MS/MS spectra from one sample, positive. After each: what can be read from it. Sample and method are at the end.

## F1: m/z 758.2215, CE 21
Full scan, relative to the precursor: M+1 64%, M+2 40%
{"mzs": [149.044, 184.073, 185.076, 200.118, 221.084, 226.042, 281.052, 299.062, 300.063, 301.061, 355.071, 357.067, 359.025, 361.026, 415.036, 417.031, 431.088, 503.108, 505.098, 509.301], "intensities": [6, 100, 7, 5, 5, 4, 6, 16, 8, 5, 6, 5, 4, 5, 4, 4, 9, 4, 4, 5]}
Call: Reads as siloxane background ion. A better scan would help confirm this. RT 5.8 min.

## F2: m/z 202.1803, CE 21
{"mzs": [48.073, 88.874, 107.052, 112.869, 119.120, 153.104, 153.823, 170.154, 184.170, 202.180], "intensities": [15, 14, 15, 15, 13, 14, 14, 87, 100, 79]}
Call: Losses from the precursor: H2O to 184.170, CH4O to 170.154. C11H24NO2+; most likely C11H23NO2 as [M+H]+. No structure assigned. RT 5.8 min.
Structure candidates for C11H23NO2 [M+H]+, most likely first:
11-aminoundecanoicacid, NCCCCCCCCCCC(=O)O, p=0.21
not listed, p=0.79

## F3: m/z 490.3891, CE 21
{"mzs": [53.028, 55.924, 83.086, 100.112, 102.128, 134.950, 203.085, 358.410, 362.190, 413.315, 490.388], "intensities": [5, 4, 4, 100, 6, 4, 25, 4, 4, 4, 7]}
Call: Best ion formula, uncertain: C30H52NO4+. Likely class: Steroids and steroid derivatives. RT 5.7 min.

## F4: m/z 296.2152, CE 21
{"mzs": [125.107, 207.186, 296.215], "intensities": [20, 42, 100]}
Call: Tentative formulas, best first: C16H30N3S+, score 0.13. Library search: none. RT 5.9 min.

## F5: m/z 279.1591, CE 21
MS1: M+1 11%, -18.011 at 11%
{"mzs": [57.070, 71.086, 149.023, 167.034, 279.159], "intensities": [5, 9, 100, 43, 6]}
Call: Tentatively MEHP, CCCCC(CC)COC(=O)c1ccccc1C(=O)O (C16H22O4, [M+H]+). Likely class: Benzene and substituted derivatives. RT 5.8 min.
Structure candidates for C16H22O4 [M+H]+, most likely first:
MEHP, CCCCC(CC)COC(=O)c1ccccc1C(=O)O, p=0.67
Octyl hydrogen phthalate, CCCCCCCCOC(=O)c1ccccc1C(=O)O, p=0.04
not listed, p=0.29

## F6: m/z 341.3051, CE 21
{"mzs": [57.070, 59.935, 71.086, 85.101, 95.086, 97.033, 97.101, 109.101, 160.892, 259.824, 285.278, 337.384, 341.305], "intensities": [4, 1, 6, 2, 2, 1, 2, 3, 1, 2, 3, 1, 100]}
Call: Likely the lipid MG 18:0 (C21H42O4, [M+H-H2O]+). RT 5.8 min.

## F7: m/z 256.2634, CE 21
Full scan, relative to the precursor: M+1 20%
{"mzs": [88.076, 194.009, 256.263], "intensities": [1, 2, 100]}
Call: Composition C16H34NO+; not identified further. Possibly formed in the source. RT 5.8 min.

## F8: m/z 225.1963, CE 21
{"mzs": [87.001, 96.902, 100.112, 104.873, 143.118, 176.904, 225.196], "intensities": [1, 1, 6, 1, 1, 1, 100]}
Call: Tentatively Dicyclohexylurea, O=C(NC1CCCCC1)NC1CCCCC1 (C13H24N2O, [M+H]+). RT 5.8 min.
Structure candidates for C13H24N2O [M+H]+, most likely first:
Dicyclohexylurea, O=C(NC1CCCCC1)NC1CCCCC1, p=0.66
not listed, p=0.34

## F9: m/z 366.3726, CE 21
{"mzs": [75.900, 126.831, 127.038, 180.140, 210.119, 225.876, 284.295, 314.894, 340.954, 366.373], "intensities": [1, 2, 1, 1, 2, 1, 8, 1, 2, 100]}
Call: Composition C24H48NO+; not identified further. A better scan would help confirm this. RT 5.7 min.

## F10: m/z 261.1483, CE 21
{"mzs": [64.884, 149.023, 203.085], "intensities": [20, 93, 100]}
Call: Best ion formula, uncertain: C16H21O3+. RT 5.7 min.

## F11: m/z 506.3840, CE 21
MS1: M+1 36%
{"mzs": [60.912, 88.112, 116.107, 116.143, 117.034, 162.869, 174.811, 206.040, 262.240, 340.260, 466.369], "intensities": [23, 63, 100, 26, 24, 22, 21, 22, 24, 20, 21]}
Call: Best ion formula, uncertain: C30H52NO5+. Likely class: Steroids and steroid derivatives. RT 5.8 min.
Structure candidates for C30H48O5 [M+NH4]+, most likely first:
euscaphic acid, CC1CCC2(C(=O)O)CCC3(C)C(=CCC4C5(C)CC(O)C(O)C(C)(C)C5CCC43C)C2C1(C)O, p=0.10
not listed, p=0.90

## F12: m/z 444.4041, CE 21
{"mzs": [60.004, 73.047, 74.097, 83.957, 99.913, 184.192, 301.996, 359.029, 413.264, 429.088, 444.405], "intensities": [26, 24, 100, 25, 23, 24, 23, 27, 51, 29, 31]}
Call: Reads as siloxane background ion. A better scan would help confirm this. RT 5.7 min.

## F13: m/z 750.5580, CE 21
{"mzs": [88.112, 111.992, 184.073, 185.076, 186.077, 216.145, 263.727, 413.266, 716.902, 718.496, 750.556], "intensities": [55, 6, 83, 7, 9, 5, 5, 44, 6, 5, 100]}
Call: Tentatively the lipid PS O-34:1 (C40H78NO9P, [M+H]+). The selected precursor is its M+2 isotope peak. RT 5.8 min.

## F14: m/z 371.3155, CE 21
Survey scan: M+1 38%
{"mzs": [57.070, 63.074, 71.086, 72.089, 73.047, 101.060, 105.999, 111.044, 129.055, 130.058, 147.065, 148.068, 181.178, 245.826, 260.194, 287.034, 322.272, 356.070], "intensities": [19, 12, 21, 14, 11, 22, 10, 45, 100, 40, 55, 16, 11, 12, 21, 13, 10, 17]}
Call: Tentatively Di(2-ethylhexyl) adipate, CCCCC(CC)COC(=O)CCCCC(=O)OCC(CC)CCCC (C22H42O4, [M+H]+). Likely class: Fatty Acyls. RT 5.7 min.
Structure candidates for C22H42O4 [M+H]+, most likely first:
Di(2-ethylhexyl) adipate, CCCCC(CC)COC(=O)CCCCC(=O)OCC(CC)CCCC, p=0.55
not listed, p=0.45

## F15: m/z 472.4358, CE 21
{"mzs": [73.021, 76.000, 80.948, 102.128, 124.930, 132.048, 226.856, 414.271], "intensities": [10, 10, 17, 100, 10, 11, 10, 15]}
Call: Tentative formulas, best first: C28H58NO4+, score 0.10. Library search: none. RT 5.7 min.

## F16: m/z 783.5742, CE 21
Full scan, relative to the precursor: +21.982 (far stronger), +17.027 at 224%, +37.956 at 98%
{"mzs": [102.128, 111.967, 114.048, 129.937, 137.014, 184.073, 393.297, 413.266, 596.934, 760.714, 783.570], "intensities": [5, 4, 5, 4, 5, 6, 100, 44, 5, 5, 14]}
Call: C46H80NaO8+; most likely C46H80O8 as [M+Na]+. No structure assigned. RT 5.8 min.

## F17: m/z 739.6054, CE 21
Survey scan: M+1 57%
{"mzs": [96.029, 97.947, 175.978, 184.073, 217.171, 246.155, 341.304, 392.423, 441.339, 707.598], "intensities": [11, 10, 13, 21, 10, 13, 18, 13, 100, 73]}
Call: Composition C42H84NaO8+; not identified further. Another ion of the same compound would help confirm this. Some main peaks are unassigned, so the spectrum may be mixed. RT 5.7 min.

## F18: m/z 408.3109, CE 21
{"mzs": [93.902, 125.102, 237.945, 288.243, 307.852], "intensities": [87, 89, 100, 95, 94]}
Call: Best ion formula, uncertain: C24H42NO4+. Some main peaks are unassigned, so the spectrum may be mixed. RT 5.8 min.

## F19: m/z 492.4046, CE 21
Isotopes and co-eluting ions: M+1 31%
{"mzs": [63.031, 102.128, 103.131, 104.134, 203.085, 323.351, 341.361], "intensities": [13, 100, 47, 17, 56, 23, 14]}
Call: Best ion formula, uncertain: C30H54NO4+. A better scan would help confirm this. RT 5.8 min.

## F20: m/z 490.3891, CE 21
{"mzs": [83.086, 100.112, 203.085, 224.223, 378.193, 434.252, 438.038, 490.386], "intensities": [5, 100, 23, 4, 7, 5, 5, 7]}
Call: Best ion formula, uncertain: C30H52NO4+. Likely class: Steroids and steroid derivatives. RT 5.8 min.
Structure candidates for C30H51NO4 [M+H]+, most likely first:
CC(CCC(=O)NC1CCCCC1)C1CCC2C3C(O)CC4CC(O)CCC4(C)C3CC(O)C12C, p=0.12
CCCCCCNC(=O)CCC(C)C1CCC2C3C(O)CC4CC(O)CCC4(C)C3CC(=O)C12C (in silico), p=0.04
not listed, p=0.84

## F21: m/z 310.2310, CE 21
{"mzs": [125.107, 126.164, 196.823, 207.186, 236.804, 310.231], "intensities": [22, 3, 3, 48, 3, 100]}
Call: Best ion formula, uncertain: C17H32N3S+. RT 5.9 min.
Structure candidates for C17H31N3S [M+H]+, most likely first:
N,N'-dicyclohexylthiomorpholine-4-carboximidamide, C1CCC(N=C(NC2CCCCC2)N2CCSCC2)CC1, p=0.18
not listed, p=0.82

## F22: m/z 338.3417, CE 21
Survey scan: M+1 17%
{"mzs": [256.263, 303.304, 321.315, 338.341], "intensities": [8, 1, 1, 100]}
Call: Losses from the precursor: NH3 to 321.315. C22H44NO+; most likely C22H43NO as [M+H]+. No structure assigned. RT 5.8 min.

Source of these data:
Sample origin: Homo sapiens; human cytomegalovirus
MS platform: Thermo Orbitrap Exploris 240
Study design: Human foreskin fibroblasts infected with HCMV were treated with the viral DNA synthesis inhibitor phosphonoacetic acid or water vehicle. The study tests whether late viral gene expression is required for the increase in phosphatidylcholine lipids seen in infection.
Time: 72 hours post infection
Treatment: HCMV infection with vehicle (water)
Material: cultured primary fibroblast cells
Method: positive mode, reversed phase C18
Strain: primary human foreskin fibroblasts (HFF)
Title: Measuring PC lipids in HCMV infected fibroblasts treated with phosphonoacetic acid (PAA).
